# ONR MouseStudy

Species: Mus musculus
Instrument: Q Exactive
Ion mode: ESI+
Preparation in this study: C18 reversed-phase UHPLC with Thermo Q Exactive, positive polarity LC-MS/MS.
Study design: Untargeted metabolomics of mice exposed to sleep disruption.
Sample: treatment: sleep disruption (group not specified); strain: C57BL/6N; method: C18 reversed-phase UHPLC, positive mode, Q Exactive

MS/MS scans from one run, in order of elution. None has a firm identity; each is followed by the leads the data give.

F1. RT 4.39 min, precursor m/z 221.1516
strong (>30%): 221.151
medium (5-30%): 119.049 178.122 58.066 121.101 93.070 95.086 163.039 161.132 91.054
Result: Ion formula probably C12H22NaO2+. The call may need more than this one scan. Estimated probability 0.65.

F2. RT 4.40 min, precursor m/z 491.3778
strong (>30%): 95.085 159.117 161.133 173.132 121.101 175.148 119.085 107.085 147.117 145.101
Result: Small ions: 161.133 C12H17+, 159.117 C12H15+, 95.085 C7H11+.

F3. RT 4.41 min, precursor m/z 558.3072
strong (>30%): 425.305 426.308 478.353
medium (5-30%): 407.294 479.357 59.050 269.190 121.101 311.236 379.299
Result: Assigned ions: 478.353 C28H48NO5+, 379.299 C27H39O+, 311.236 C22H31O+, 269.190 C19H25O+, 121.101 C9H13+, 59.050 C3H7O+. Ion formula probably C28H48NO8S+.

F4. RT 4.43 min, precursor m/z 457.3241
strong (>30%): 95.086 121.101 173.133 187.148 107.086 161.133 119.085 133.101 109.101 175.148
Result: Small ions: 173.133 C13H17+, 121.101 C9H13+, 95.086 C7H11+. Candidate ion formulas, none certain: C28H45N2OS+ (100% of fragment height).

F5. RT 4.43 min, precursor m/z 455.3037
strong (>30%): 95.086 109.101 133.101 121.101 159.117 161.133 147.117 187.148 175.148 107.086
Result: Small ions: 133.101 C10H13+, 109.101 C8H13+, 95.086 C7H11+.

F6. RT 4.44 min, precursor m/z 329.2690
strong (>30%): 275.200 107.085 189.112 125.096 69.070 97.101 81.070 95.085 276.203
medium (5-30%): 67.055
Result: Assigned ions: 189.112 C9H17O4+, 125.096 C8H13O+, 107.085 C8H11+, 97.101 C7H13+, 81.070 C6H9+, 69.070 C5H9+. C19H37O4+; most likely C19H36O4 as [M+H]+. No structure assigned. Estimated probability 0.84.

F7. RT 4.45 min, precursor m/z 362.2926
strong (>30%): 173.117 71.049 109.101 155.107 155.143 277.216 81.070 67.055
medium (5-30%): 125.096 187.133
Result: Main product ions: 173.117 C9H17O3+, 109.101 C8H13+, 71.049 C4H7O+. A weak lead: FA 19:1;O3, C19H36O5, [M+NH4]+. Estimated probability 0.64.

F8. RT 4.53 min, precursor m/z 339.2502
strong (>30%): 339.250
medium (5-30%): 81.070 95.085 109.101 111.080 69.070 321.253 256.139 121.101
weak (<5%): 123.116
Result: Main product ions: 111.080 C7H11O+, 109.101 C8H13+, 95.085 C7H11+, 81.070 C6H9+. Ion formula probably C18H36NaO4+. Estimated probability 0.66.
Ranked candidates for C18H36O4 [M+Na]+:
- 9,10-Dihydroxystearic acid, CCCCCCCCC(O)C(O)CCCCCCCC(=O)O, p=0.26
- other, p=0.74

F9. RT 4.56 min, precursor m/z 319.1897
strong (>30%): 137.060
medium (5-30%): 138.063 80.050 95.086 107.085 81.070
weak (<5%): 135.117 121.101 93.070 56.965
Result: Main product ions: 137.060 C8H9O2+, 107.085 C8H11+, 95.086 C7H11+, 81.070 C6H9+. C19H27O4+; most likely C19H26O4 as [M+H]+. No structure assigned. Estimated probability 0.76.
Ranked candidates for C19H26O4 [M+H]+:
- COc1cc(C2OCC3(CO)C(C)C=C(C)C2C3C)ccc1O, p=0.05
- 2-Methoxyestriol, COc1cc2c(cc1O)CCC1C2CCC2(C)C(O)C(O)CC12, p=0.03
- CCC1C=C(C(=O)CCc2ccc(O)c(OC)c2)CCC1CO, p=0.03
- other, p=0.89

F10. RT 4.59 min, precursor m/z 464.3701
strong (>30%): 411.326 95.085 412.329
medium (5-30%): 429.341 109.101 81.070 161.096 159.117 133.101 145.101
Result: Small ions: 109.101 C8H13+, 95.085 C7H11+, 81.070 C6H9+.

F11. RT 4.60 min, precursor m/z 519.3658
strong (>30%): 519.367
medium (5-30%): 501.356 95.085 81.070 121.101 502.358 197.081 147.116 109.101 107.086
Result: Precursor loses H2O to 501.356. Small ions: 121.101 C9H13+, 95.085 C7H11+, 81.070 C6H9+.

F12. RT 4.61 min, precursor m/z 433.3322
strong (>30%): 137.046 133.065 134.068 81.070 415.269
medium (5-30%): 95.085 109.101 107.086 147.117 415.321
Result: Precursor loses H2O to 415.321. Main product ions: 133.065 C9H9O+, 81.070 C6H9+. Ion formula probably C27H45O4+. Estimated probability 0.66.
Ranked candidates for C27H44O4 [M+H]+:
- Calcitetrol, C=C1C(=CC=C2CCCC3(C)C2CCC3C(C)CCC(O)C(C)(C)O)CC(O)CC1O, p=0.18
- 1alpha,23S,25-trihydroxycholecalciferol, C=C1C(=CC=C2CCCC3(C)C2CCC3C(C)CC(O)CC(C)(C)O)CC(O)CC1O, p=0.04
- other, p=0.78

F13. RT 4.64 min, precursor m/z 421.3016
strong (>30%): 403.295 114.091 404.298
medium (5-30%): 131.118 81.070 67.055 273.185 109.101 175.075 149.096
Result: Small ions: 131.118 C6H15N2O+, 81.070 C6H9+, 67.055 C5H7+.

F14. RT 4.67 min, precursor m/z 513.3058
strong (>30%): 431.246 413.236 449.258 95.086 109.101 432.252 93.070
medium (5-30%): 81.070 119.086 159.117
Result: Small ions: 109.101 C8H13+, 95.086 C7H11+, 93.070 C7H9+.

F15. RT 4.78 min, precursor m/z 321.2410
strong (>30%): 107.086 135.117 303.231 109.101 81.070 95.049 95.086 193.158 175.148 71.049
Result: Precursor loses H2O to 303.231. Fragment formulas: 303.231 C20H31O2+, 135.117 C10H15+, 109.101 C8H13+, 107.086 C8H11+, 95.049 C6H7O+, 81.070 C6H9+. C20H33O3+; most likely C20H32O3 as [M+H]+. No structure assigned. Estimated probability 0.77.

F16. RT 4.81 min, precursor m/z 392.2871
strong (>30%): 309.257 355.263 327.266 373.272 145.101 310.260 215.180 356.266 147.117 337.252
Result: Tentatively 12-Ketolithocholic acid, CC(CCC(=O)O)C1CCC2C3CCC4CC(O)CCC4(C)C3CC(=O)C12C or a related isomer (C24H38O4, [M+H]+). The selected precursor is its M+1 isotope peak. Estimated probability 0.65.

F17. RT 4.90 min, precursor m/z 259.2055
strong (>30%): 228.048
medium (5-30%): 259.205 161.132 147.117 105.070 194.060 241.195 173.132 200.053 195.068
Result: Main product ions: 161.132 C12H17+, 147.117 C11H15+. Composition C18H27O+; not identified further. Much of the strong signal is not assigned to this ion.

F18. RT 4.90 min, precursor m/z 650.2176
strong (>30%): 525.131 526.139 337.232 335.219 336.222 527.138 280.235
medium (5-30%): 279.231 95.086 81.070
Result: Small ions: 95.086 C7H11+, 81.070 C6H9+.

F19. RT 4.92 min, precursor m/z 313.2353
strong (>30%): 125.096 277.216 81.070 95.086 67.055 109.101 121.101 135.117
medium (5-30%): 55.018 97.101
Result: Fragments: 277.216 C18H29O2+, 125.096 C8H13O+, 81.070 C6H9+. A weak lead: FA 18:2;O2, C18H32O4, [M+H]+. Estimated probability 0.86.

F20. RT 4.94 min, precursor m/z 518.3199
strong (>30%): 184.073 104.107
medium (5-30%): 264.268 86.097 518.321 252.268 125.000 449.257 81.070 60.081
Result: Ion formula probably C24H50NNaO7P+. Another ion of the same compound would help confirm this. Estimated probability 0.64.

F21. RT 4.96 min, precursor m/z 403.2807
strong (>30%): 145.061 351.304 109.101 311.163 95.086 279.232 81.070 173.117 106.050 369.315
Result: C20H39N2O6+; most likely C20H38N2O6 as [M+H]+. No structure assigned. Likely class: Carboxylic acids and derivatives. This scan alone may not settle the call. Estimated probability 0.84.
Ranked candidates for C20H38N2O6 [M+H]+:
- CCCCCCCCCCCCC(O)CC(=O)NCC(=O)NC(CO)C(=O)O (in silico), p=0.07
- CC(C)CCCCCCCCCC(O)CC(=O)NCC(=O)NC(CO)C(=O)O (in silico), p=0.06
- other, p=0.87

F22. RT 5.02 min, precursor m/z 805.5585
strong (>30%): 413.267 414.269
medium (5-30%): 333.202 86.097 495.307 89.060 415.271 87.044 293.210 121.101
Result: Tentatively CC(CCC(=O)O)C1CCC2C3C(O)CC4CC(OC(=O)CCC(C)C5CCC6C7C(O)CC8CC(O)CCC8(C)C7CC(O)C56C)CCC4(C)C3CCC12C or a related isomer (C48H78O8, [M+Na]+). Another ion of the same compound would help confirm this. Estimated probability 0.51.

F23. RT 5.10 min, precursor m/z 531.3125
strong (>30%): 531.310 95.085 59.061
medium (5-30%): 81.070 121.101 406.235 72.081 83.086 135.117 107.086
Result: Small ions: 95.085 C7H11+, 81.070 C6H9+, 59.061 C2H7N2+. Candidate ion formulas, none certain: C23H43N6O8+ (100% of fragment height).

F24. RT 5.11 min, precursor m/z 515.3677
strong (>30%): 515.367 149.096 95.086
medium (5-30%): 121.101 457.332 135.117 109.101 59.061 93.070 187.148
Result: Small ions: 135.117 C10H15+, 121.101 C9H13+, 95.086 C7H11+. Candidate ion formulas, none certain: C27H51N2O7+ (90% of fragment height).

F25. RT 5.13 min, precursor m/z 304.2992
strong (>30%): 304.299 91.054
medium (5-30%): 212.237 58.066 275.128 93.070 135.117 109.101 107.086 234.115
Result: Ion formula probably C21H38N+. This scan alone may not settle the call. Estimated probability 0.88.

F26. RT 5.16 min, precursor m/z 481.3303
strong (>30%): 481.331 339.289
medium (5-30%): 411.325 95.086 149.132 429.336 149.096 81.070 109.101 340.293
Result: Small ions: 149.132 C11H17+, 149.096 C10H13O+, 95.086 C7H11+.

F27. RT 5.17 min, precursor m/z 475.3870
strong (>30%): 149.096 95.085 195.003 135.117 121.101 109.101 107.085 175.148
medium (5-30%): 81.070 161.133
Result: Small ions: 149.096 C10H13O+, 135.117 C10H15+, 95.085 C7H11+.
